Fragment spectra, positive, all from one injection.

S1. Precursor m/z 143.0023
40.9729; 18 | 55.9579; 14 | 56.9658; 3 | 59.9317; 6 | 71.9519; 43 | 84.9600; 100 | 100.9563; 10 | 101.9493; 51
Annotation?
Likely inorganic or metal-containing ion. Confidence 0.80. Retention 14.1 min.

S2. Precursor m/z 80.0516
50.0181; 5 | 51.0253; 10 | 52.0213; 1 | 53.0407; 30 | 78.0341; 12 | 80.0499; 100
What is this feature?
Precursor loses HCN to 53.0407. Composition C5H6N+; not identified further. Retention 13.1 min.

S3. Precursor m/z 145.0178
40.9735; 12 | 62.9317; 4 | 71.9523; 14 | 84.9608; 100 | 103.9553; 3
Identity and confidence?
Likely inorganic or metal-containing ion. Confidence 0.80. Retention 14.2 min.

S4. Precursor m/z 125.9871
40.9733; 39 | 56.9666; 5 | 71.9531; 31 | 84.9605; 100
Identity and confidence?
Likely inorganic or metal-containing ion. Confidence 0.80. Retention 14.2 min.

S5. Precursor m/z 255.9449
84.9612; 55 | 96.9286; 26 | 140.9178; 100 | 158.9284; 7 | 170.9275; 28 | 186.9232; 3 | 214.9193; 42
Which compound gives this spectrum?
Likely inorganic or metal-containing ion. Confidence 0.80. Retention 14.1 min.

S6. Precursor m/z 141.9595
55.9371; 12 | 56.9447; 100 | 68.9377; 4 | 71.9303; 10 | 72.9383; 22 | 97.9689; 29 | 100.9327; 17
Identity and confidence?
Likely inorganic or metal-containing ion. Confidence 0.80. Retention 14.2 min.

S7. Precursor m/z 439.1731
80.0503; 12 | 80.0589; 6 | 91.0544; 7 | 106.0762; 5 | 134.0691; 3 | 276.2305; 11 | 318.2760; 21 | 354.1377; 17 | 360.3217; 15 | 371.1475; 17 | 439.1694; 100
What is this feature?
Low-mass fragments fit 91.0544 C7H7+, 80.0503 C5H6N+. Commonly read as 91.0544 (benzyl or tropylium), though other structures fit. Retention 14.0 min.

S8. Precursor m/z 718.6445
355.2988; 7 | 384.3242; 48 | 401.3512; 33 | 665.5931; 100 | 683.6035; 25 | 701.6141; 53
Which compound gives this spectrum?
Precursor loses NH3 to 701.6141, H2O + NH3 to 683.6035. Fragments: 701.6141 C44H81N2O4+, 683.6035 C44H79N2O3+, 665.5931 C44H77N2O2+, 401.3512 C26H45N2O+. Likely formula C44H80N2O4 ([M+NH4]+, ion C44H84N3O4+). Confidence 0.72. Retention 13.1 min.
Ranked candidates for C44H80N2O4 [M+NH4]+: CCCCCCC(O)CCCCCCCCCCC(=O)NCc1cccc(CNC(=O)CCCCCCCCCCC(O)CCCCCC)c1: 0.30; CCCCCCC(O)CCCCCCCCCCC(=O)NCc1ccc(CNC(=O)CCCCCCCCCCC(O)CCCCCC)cc1: 0.08; none of these: 0.62

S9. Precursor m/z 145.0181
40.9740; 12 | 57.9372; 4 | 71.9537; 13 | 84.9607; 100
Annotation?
Likely inorganic or metal-containing ion. Confidence 0.80. Retention 14.1 min.

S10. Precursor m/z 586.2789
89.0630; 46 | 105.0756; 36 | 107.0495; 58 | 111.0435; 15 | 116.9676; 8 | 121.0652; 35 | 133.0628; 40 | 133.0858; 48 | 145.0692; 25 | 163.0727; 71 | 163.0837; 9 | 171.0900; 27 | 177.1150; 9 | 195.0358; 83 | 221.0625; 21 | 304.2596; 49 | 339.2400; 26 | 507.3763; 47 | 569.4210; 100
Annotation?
Peaks explained: 121.0652 C8H9O+, 111.0435 C6H7O2+, 107.0495 C7H7O+. Tentative composition C35H40NO7+. Retention 13.4 min.

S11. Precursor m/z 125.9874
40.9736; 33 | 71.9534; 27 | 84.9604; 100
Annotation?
Likely inorganic or metal-containing ion. Confidence 0.80. Retention 14.1 min.

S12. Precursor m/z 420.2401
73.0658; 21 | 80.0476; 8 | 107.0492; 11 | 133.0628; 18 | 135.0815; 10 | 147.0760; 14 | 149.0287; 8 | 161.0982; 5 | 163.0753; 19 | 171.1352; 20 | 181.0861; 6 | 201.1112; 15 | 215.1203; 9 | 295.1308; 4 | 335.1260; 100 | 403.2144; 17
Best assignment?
Precursor loses NH3 to 403.2144. Low-mass fragments fit 135.0815 C9H11O+, 73.0658 C4H9O+. Retention 13.3 min.

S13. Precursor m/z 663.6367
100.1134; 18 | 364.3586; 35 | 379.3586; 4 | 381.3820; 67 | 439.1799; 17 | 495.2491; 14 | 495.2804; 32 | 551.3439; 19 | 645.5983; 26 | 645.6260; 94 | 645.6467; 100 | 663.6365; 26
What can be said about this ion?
Precursor loses H2O to 645.6260. Low-mass fragments fit 100.1134 C6H14N+. Retention 13.4 min.

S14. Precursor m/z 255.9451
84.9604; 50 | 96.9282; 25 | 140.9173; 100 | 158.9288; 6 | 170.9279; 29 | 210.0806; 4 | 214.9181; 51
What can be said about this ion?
Likely inorganic or metal-containing ion. Confidence 0.80. Retention 14.2 min.

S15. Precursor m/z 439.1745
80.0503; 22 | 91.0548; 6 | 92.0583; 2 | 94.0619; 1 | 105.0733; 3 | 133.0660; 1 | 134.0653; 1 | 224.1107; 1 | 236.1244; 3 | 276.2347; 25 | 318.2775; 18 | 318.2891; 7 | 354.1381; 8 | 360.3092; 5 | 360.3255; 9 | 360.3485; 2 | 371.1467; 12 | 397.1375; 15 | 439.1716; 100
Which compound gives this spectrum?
Low-mass fragments fit 91.0548 C7H7+, 80.0503 C5H6N+. Commonly read as 91.0548 (benzyl or tropylium), though other structures fit. Retention 14.1 min.

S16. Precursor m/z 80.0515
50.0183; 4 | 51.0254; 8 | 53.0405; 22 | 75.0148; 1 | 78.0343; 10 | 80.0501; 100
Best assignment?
Precursor loses HCN to 53.0405. Composition C5H6N+; not identified further. Retention 13.4 min.

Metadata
Source given for the study: unidentified soil organisms
Acquired on: TripleTOF 5600
Run details: method: positive mode, TripleTOF 5600; material: soil
Dataset: Nitrogen deposition soil samples
